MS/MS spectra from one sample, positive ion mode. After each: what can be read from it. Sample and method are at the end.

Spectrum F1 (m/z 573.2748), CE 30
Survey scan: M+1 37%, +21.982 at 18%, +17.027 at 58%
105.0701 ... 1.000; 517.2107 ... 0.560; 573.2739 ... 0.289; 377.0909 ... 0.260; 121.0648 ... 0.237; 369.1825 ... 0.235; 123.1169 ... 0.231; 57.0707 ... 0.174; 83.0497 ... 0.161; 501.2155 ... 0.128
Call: By mass alone: 121.0648 C8H9O+, 105.0701 C8H9+, 83.0497 C5H7O+. No confident formula. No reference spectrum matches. RT 587 s.

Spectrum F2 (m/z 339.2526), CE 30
195.1376 ... 1.000 C12H19O2+; 285.1244 ... 0.731; 57.0707 ... 0.157 C4H9+; 109.1013 ... 0.157 C8H13+; 69.0706 ... 0.150 C5H9+; 196.1409 ... 0.135; 95.0859 ... 0.132 C7H11+; 255.1586 ... 0.096 C14H23O4+; 83.0861 ... 0.094 C6H11+; 55.0551 ... 0.089 C4H7+
Call: Ion C20H35O4+, likely [M+H]+ of C20H34O4; structure open. The spectrum may be mixed. RT 572 s.

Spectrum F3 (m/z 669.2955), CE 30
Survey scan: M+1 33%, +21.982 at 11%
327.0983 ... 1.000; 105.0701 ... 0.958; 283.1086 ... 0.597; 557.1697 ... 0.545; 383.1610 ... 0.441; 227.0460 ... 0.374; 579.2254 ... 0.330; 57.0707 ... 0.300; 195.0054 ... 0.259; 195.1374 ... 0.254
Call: By mass alone: 105.0701 C8H9+. No confident formula. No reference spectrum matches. RT 572 s.

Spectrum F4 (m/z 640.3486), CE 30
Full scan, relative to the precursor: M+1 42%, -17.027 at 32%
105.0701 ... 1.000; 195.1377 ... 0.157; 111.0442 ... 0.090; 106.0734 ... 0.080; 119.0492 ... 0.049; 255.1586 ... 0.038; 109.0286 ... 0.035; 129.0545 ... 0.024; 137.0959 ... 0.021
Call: By mass alone: 111.0442 C6H7O2+, 105.0701 C8H9+. No confident formula. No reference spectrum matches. RT 580 s.

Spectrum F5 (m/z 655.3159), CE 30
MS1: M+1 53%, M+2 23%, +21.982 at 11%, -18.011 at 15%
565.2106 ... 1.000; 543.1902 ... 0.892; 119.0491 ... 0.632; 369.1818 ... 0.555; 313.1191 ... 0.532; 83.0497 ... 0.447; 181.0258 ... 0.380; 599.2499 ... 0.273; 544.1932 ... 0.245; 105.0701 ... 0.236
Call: By mass alone: 105.0701 C8H9+, 83.0497 C5H7O+. No confident formula. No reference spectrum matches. RT 575 s.

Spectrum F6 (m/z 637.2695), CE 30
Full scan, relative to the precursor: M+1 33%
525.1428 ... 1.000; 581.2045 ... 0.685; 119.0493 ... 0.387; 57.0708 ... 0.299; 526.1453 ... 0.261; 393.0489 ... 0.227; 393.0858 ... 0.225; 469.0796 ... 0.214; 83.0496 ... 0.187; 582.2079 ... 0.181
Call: By mass alone: 83.0496 C5H7O+. Ranked ion formulas (unconfirmed): C39H38N2NaO5+ (77% of fragment height). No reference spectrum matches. RT 583 s.

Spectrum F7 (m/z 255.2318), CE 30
195.1377 ... 1.000; 57.0707 ... 0.323 C4H9+; 109.1013 ... 0.310 C8H13+; 95.0859 ... 0.252 C7H11+; 83.0860 ... 0.248 C6H11+; 71.0862 ... 0.208 C5H11+; 69.0706 ... 0.202 C5H9+; 97.1016 ... 0.161 C7H13+; 81.0704 ... 0.159 C6H9+; 149.1322 ... 0.130
Call: Ion formula probably C16H31O2+. The call may need more than this one scan. The spectrum may be mixed. RT 578 s.

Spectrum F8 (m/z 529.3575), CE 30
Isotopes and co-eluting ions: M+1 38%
122.0713 ... 1.000 C6H8N3+; 113.0963 ... 0.148 C7H13O+; 408.2925 ... 0.139; 105.0700 ... 0.074 C8H9+; 473.1867 ... 0.068; 123.0747 ... 0.067; 471.2841 ... 0.048; 57.0707 ... 0.039; 95.0859 ... 0.032
Call: Ion C30H49N4O2S+, likely [M]+ of C30H49N4O2S; structure open. RT 589 s.
Candidates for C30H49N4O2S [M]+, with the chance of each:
- CCCCCCCCC=CCCCCCCCC(=O)OCCc1sc[n+](Cc2cnc(C)nc2N)c1C (in silico) 0.14
- something else 0.86

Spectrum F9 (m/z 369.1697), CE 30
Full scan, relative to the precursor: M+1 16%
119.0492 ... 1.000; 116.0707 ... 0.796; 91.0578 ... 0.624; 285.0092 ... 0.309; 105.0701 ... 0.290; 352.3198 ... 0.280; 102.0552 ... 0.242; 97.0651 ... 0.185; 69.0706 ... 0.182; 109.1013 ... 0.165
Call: By mass alone: 116.0707 C5H10NO2+, 109.1013 C8H13+, 105.0701 C8H9+, 102.0552 C4H8NO2+, 97.0651 C6H9O+, 69.0706 C5H9+. No confident formula. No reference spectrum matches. RT 583 s.

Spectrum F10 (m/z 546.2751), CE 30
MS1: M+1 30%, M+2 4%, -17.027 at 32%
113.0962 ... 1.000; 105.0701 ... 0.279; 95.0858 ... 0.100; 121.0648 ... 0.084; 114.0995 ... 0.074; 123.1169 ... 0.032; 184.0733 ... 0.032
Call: Ranked ion formulas (unconfirmed): C22H44NO14+ (87% of fragment height); C35H36N3O3+ (85% of fragment height). Top candidate: [M+NH4]+ of C22H40O14. If C22H44NO14+: assigned ions: 121.0648 C8H9O+, 113.0962 C7H13O+, 105.0701 C8H9+, 95.0858 C7H11+. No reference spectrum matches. RT 581 s.

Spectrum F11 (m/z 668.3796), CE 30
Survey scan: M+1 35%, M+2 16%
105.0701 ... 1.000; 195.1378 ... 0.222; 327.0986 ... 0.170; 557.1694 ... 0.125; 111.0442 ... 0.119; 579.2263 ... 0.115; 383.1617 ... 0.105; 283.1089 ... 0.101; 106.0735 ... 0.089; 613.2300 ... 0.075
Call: By mass alone: 111.0442 C6H7O2+, 105.0701 C8H9+. No confident formula. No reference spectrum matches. RT 577 s.

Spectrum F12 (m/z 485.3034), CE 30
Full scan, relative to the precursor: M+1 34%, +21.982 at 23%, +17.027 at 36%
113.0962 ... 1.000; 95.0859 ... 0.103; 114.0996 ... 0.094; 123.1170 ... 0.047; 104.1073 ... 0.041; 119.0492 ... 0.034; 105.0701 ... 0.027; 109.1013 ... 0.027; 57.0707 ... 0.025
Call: By mass alone: 113.0962 C7H13O+, 95.0859 C7H11+. Ranked ion formulas (unconfirmed): C25H45N2O5S+ (85% of fragment height); C33H41O3+ (78% of fragment height). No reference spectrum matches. RT 581 s.

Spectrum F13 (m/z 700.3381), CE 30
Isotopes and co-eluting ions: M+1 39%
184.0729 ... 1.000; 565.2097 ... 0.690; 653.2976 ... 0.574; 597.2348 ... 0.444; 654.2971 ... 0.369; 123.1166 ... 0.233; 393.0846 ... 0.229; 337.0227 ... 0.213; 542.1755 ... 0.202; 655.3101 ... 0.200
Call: Precursor loses C2H6O to 654.2971. No confident formula. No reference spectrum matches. RT 584 s.

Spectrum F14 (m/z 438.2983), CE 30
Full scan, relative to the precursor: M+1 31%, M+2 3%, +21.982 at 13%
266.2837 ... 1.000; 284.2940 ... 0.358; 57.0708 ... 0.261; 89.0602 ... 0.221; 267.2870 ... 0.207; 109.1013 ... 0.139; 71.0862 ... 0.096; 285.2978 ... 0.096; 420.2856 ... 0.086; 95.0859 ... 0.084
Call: The ion is C21H45NO6P+. RT 588 s.

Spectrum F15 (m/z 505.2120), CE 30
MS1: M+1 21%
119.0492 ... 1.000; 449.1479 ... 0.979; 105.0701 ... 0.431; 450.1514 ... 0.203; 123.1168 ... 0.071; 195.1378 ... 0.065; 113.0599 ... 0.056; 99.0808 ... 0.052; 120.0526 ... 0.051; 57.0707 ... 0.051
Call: By mass alone: 113.0599 C6H9O2+, 105.0701 C8H9+, 99.0808 C6H11O+. No confident formula. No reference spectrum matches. RT 585 s.

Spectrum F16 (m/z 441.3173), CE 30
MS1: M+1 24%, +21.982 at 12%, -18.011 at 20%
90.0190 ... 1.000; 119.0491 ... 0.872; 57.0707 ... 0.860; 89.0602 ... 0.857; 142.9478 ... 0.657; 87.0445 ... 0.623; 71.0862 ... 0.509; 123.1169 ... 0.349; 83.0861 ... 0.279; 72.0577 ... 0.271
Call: By mass alone: 89.0602 C4H9O2+, 87.0445 C4H7O2+, 83.0861 C6H11+, 71.0862 C5H11+. No confident formula. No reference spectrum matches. RT 579 s.

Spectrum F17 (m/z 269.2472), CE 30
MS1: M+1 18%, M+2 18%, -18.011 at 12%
88.0397 ... 1.000; 109.1013 ... 0.486 C8H13+; 69.0706 ... 0.437 C5H9+; 57.0707 ... 0.326 C4H9+; 83.0860 ... 0.275 C6H11+; 71.0862 ... 0.243 C5H11+; 97.1014 ... 0.218 C7H13+; 123.1168 ... 0.218; 95.0859 ... 0.191 C7H11+; 111.1169 ... 0.191 C8H15+
Call: Ion C17H33O2+, likely [M+H]+ of C17H32O2; structure open. RT 572 s.
Candidates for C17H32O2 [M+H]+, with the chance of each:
- CC(O)CC1C(C)(O)CCC2C(C)(C)CCCC21C 0.16
- something else 0.84

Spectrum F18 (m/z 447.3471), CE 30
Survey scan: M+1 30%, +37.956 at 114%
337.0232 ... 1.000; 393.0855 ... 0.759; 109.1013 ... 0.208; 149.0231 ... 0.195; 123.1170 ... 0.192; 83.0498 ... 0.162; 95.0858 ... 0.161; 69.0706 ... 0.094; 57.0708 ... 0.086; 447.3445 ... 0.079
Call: Ion formula probably C28H47O4+. Much of the strong signal is not assigned to this ion. RT 590 s.

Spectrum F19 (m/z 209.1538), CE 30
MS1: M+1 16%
209.1533 ... 1.000 C13H21O2+ (precursor); 141.0003 ... 0.194; 95.0495 ... 0.086 C6H7O+; 109.1014 ... 0.044 C8H13+; 95.0859 ... 0.040 C7H11+; 57.0707 ... 0.033 C4H9+; 123.1167 ... 0.033; 135.1167 ... 0.033 C10H15+; 107.0857 ... 0.032 C8H11+; 123.0805 ... 0.030 C8H11O+
Call: Ion C13H21O2+, likely [M+H]+ of C13H20O2; structure open. RT 578 s.

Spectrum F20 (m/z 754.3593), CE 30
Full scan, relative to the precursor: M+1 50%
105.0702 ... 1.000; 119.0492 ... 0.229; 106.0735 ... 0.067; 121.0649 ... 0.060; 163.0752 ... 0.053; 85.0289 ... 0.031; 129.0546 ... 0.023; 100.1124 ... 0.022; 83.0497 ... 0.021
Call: By mass alone: 121.0649 C8H9O+, 105.0702 C8H9+. No confident formula. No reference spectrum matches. RT 590 s.

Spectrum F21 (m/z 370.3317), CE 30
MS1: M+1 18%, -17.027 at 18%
91.0578 ... 1.000; 370.3308 ... 0.763 C22H44NO3+ (precursor); 119.0492 ... 0.533 C8H7O+; 116.0707 ... 0.502 C5H10NO2+; 285.0091 ... 0.415; 102.0552 ... 0.197 C4H8NO2+; 105.0700 ... 0.144 C8H9+; 324.3255 ... 0.136 C21H42NO+; 352.3199 ... 0.121; 57.0707 ... 0.113 C4H9+
Call: The ion is C22H44NO3+. RT 581 s.

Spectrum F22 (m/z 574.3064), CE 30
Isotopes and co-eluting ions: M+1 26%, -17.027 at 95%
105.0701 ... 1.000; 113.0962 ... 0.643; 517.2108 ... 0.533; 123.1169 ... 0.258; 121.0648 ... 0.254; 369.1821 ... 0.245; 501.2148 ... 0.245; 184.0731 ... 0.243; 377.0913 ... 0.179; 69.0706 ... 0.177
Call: By mass alone: 121.0648 C8H9O+, 113.0962 C7H13O+, 105.0701 C8H9+. No confident formula. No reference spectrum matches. RT 580 s.

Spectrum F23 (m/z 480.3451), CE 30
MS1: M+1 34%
104.1072 ... 1.000 C5H14NO+; 184.0731 ... 0.193 C5H15NO4P+; 86.0969 ... 0.179 C5H12N+; 480.3441 ... 0.167 C24H51NO6P+ (precursor); 339.2889 ... 0.165 C21H39O3+; 124.9998 ... 0.067 C2H6O4P+; 181.0258 ... 0.065 C5H10O5P+; 240.0991 ... 0.060 C8H19NO5P+; 340.2919 ... 0.048; 57.0707 ... 0.036
Call: Ion C24H51NO6P+, likely [M+H]+ of C24H50NO6P; structure open. Class: Glycerophospholipids. RT 575 s.

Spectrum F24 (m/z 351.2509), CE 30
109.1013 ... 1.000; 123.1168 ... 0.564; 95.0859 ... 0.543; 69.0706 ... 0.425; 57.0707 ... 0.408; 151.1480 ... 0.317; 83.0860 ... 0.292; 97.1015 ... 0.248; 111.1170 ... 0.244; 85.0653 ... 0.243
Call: By mass alone: 151.1480 C11H19+, 111.1170 C8H15+, 109.1013 C8H13+, 97.1015 C7H13+, 95.0859 C7H11+, 85.0653 C5H9O+, 83.0860 C6H11+, 69.0706 C5H9+. Ranked ion formulas (unconfirmed): C19H36NaO4+ (86% of fragment height). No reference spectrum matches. The spectrum may be mixed. RT 577 s.

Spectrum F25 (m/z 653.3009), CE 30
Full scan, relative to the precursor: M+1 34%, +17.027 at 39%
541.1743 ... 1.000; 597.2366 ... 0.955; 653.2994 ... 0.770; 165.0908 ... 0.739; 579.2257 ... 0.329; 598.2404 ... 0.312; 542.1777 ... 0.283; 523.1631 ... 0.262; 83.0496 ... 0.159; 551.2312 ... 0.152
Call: By mass alone: 83.0496 C5H7O+. No confident formula. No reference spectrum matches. RT 587 s.

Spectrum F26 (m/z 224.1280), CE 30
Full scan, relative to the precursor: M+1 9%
224.1277 ... 1.000 C12H18NO3+ (precursor); 165.0544 ... 0.449 C9H9O3+; 121.0648 ... 0.155 C8H9O+; 93.0703 ... 0.136 C7H9+; 58.0659 ... 0.109 C3H8N+; 109.1014 ... 0.104 C8H13+; 57.0707 ... 0.099 C4H9+; 69.0706 ... 0.098 C5H9+; 95.0859 ... 0.088 C7H11+; 83.0860 ... 0.086 C6H11+
Call: Ion formula probably C12H18NO3+. RT 575 s.

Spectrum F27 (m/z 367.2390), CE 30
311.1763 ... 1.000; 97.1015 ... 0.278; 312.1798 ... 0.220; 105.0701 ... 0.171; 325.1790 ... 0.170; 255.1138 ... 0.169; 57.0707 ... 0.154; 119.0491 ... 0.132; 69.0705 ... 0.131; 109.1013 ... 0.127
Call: Precursor loses C4H8 to 311.1763. By mass alone: 109.1013 C8H13+, 105.0701 C8H9+, 97.1015 C7H13+, 69.0705 C5H9+. Ranked ion formulas (unconfirmed): C23H31N2O2+ (72% of fragment height). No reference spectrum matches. The spectrum may be mixed. RT 572 s.

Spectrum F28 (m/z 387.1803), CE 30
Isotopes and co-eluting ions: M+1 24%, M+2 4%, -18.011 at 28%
105.0702 ... 1.000 C8H9+; 104.0709 ... 0.278; 331.1300 ... 0.136; 106.0735 ... 0.096; 119.0492 ... 0.068 C8H7O+; 122.0813 ... 0.055; 175.0154 ... 0.053; 121.0650 ... 0.052 C8H9O+; 57.0707 ... 0.041 C4H9+; 86.0606 ... 0.040
Call: Ion formula probably C22H27O6+. RT 590 s.
Candidates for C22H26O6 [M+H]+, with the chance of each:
- Cc1ccc(C2OC3COC(c4ccc(C)cc4)OC3C(C(O)CO)O2)cc1 0.49
- something else 0.51

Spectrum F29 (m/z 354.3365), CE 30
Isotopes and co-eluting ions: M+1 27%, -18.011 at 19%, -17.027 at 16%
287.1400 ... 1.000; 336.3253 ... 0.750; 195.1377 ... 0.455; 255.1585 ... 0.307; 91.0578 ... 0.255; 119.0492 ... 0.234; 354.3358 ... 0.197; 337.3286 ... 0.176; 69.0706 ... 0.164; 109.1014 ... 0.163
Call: Ion formula probably C22H44NO2+. Much of the strong signal is not assigned to this ion. RT 575 s.

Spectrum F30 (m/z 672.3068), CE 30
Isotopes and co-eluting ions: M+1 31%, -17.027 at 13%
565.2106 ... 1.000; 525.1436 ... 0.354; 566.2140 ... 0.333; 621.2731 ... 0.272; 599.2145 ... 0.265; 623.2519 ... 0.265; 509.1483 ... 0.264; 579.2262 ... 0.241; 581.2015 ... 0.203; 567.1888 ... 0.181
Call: No confident formula. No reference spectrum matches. RT 583 s.

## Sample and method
Species: Cricetulus griseus
Mass spectrometer: Thermo Q Exactive Orbitrap
Sample: extract: acidified chloroform/methanol (1:2); material: Golgi membrane from CHO cells; Golgi membrane sample; chromatography: Reversed phase; ACQUITY BEH C8 column (2.1 × 100 mm, 1.7 µm)
Data set: Analysis of short chain phosphatidylcholine (PC) on the Golgi membrane
Accession: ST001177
